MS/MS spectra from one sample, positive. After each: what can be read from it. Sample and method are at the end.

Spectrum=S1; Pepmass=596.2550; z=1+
480.2783,11 / 463.2707,35 / 462.2673,100 / 338.2551,18 / 337.2520,69 C24H33O+ /
320.2448,10 / 319.2415,36 C24H31+ / 227.1431,27 C16H19O+ / 213.1638,15 C16H21+ / 209.1326,28 C16H17+ /
208.0638,22 C7H14NO4S+ / 199.1484,15 C15H19+ / 159.1168,14 C12H15+ / 126.0221,78 C2H8NO3S+
Result: Tentatively 3-Sulfocholyltaurine, CC(CCC(=O)NCCS(=O)(=O)O)C1CCC2C3C(O)CC4CC(OS(=O)(=O)O)CCC4(C)C3CC(O)C12C or a related isomer (C26H45NO10S2, [M+H]+). Likely class: Steroids and steroid derivatives. Confidence 0.52. Eluted at 259 s.
Chance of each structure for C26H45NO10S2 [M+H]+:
- 3-Sulfocholyltaurine, CC(CCC(=O)NCCS(=O)(=O)O)C1CCC2C3C(O)CC4CC(OS(=O)(=O)O)CCC4(C)C3CC(O)C12C (0.40)
- CC(CCC(=O)NCCS(=O)(=O)O)C1CCC2C3C(OS(=O)(=O)O)CC4CC(O)CCC4(C)C3CC(O)C12C (0.13)
- CC(CCC(=O)NCCS(=O)(=O)O)C1CCC2C3C(OS(=O)(=O)O)C(O)C4CC(O)CCC4(C)C3CCC12C (0.06)
- not listed (0.41)

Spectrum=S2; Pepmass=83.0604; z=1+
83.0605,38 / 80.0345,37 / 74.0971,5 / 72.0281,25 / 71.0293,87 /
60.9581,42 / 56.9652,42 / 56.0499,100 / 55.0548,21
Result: Composition C4H7N2+; not identified further. This scan alone may not settle the call. Much of the strong signal is not assigned to this ion. Eluted at 269 s.

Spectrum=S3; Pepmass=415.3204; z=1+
415.3207,79 C27H43O3+ (precursor) / 398.3141,42 / 397.3101,100 C27H41O2+ loss of H2O / 161.1325,56 C12H17+ / 159.1190,41 /
147.1170,45 C11H15+ / 145.1014,41 C11H13+ / 135.1170,41 C10H15+ / 133.1013,38 C10H13+ / 118.0863,45 /
109.1012,45 C8H13+ / 107.0855,39 C8H11+ / 95.0855,57 C7H11+ / 81.0700,51 C6H9+
Result: Tentatively CC(CCCC(C)C1C(O)CC2C3C(O)CC4CC(O)CCC4(C)C3CCC21C)C(=O)O or a related isomer (C27H46O5, [M+H-2H2O]+). Likely class: Steroids and steroid derivatives. Confidence 0.50. Eluted at 272 s.
Chance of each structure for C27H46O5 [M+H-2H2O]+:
- CC(CCCC(C)C1C(O)CC2C3C(O)CC4CC(O)CCC4(C)C3CCC21C)C(=O)O (0.40)
- trihydroxycholestanoic acid, CC(CCCC(C)C1CCC2C3C(O)CC4CC(O)CCC4(C)C3CC(O)C12C)C(=O)O (0.11)
- CC(CCCC(C)C1CC(O)C2C3C(O)CC4CC(O)CCC4(C)C3CCC12C)C(=O)O (0.05)
- 1beta,3alpha,7alpha-trihydroxy-5beta-cholestan-26-oic acid, CC(CCCC(C)C1CCC2C3C(O)CC4CC(O)CC(O)C4(C)C3CCC12C)C(=O)O (0.03)
- not listed (0.41)

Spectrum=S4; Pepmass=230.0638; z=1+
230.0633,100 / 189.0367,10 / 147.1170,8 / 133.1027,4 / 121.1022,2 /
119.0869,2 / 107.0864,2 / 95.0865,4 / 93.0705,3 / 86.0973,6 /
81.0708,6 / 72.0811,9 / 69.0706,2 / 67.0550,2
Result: Low-mass fragments fit 72.0811 C4H10N+. Eluted at 265 s.

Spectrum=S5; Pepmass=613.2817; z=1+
498.2888,17 C23H48NO6S2+ loss of C3HNO4 / 481.2813,11 / 480.2781,33 / 463.2708,33 / 462.2674,100 /
338.2552,14 / 337.2520,48 / 319.2415,23 / 227.1432,17 C16H19O+ / 213.1638,8 C16H21+ /
209.1325,16 / 208.0638,15 C7H14NO4S+ / 199.1484,7 C15H19+ / 126.0221,37 C2H8NO3S+
Result: Tentatively 3-Sulfocholyltaurine, CC(CCC(=O)NCCS(=O)(=O)O)C1CCC2C3C(O)CC4CC(OS(=O)(=O)O)CCC4(C)C3CC(O)C12C or a related isomer (C26H45NO10S2, [M+NH4]+). Likely class: Steroids and steroid derivatives. Confidence 0.52. Eluted at 254 s.
Chance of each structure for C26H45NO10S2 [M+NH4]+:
- 3-Sulfocholyltaurine, CC(CCC(=O)NCCS(=O)(=O)O)C1CCC2C3C(O)CC4CC(OS(=O)(=O)O)CCC4(C)C3CC(O)C12C (0.28)
- CC(CCC(=O)NCCS(=O)(=O)O)C1CCC2C3C(OS(=O)(=O)O)CC4CC(O)CCC4(C)C3CC(O)C12C (0.14)
- CC(CCC(=O)NCCS(=O)(=O)O)C1CCC2C3C(O)CC4CC(O)CCC4(C)C3CC(OS(=O)(=O)O)C12C (in silico) (0.03)
- not listed (0.55)

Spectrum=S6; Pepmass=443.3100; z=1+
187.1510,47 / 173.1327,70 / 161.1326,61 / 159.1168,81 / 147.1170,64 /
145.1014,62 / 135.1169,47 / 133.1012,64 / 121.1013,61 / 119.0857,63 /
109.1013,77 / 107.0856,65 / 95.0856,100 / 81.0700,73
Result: Low-mass fragments fit 173.1327 C13H17+, 161.1326 C12H17+, 159.1168 C12H15+, 147.1170 C11H15+, 145.1014 C11H13+, 135.1169 C10H15+, 133.1012 C10H13+, 119.0857 C9H11+, 109.1013 C8H13+, 107.0856 C8H11+, 95.0856 C7H11+, 81.0700 C6H9+. Formula candidates: C27H43N2OS+, score 0.23; C23H43N2O6+, score 0.20. Eluted at 259 s.

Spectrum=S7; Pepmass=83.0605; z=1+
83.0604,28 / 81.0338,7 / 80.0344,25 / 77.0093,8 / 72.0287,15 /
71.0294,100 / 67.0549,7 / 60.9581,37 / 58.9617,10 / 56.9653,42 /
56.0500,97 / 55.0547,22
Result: Composition C4H7N2+; not identified further. This scan alone may not settle the call. Much of the strong signal is not assigned to this ion. Eluted at 258 s.

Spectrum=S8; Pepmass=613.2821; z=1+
498.2884,18 C23H48NO6S2+ loss of C3HNO4 / 481.2814,12 / 480.2783,34 / 463.2707,33 / 462.2674,100 /
338.2550,14 / 337.2520,52 / 319.2412,23 / 227.1431,16 C16H19O+ / 213.1672,8 C13H25S+ /
209.1325,19 / 208.0637,14 C7H14NO4S+ / 159.1169,8 C12H15+ / 126.0221,44 C2H8NO3S+
Result: Tentatively 3-Sulfocholyltaurine, CC(CCC(=O)NCCS(=O)(=O)O)C1CCC2C3C(O)CC4CC(OS(=O)(=O)O)CCC4(C)C3CC(O)C12C or a related isomer (C26H45NO10S2, [M+NH4]+). Confidence 0.52. Eluted at 265 s.
Chance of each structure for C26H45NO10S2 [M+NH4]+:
- 3-Sulfocholyltaurine, CC(CCC(=O)NCCS(=O)(=O)O)C1CCC2C3C(O)CC4CC(OS(=O)(=O)O)CCC4(C)C3CC(O)C12C (0.28)
- CC(CCC(=O)NCCS(=O)(=O)O)C1CCC2C3C(OS(=O)(=O)O)CC4CC(O)CCC4(C)C3CC(O)C12C (0.14)
- CC(CCC(=O)NCCS(=O)(=O)O)C1CCC2C3C(O)CC4CC(O)CCC4(C)C3CC(OS(=O)(=O)O)C12C (in silico) (0.03)
- not listed (0.55)

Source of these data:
Species: Mus musculus
Mass spectrometer: Q Exactive
Study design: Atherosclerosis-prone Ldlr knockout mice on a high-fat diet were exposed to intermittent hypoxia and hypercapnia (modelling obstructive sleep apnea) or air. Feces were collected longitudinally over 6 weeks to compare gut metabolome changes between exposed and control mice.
Genotype: Ldlr knockout
Treatment: air (control)
Material: feces
Method: RPLC positive mode Q Exactive
Health: healthy
Time: age 10 weeks
Medium: high-fat diet
Dataset: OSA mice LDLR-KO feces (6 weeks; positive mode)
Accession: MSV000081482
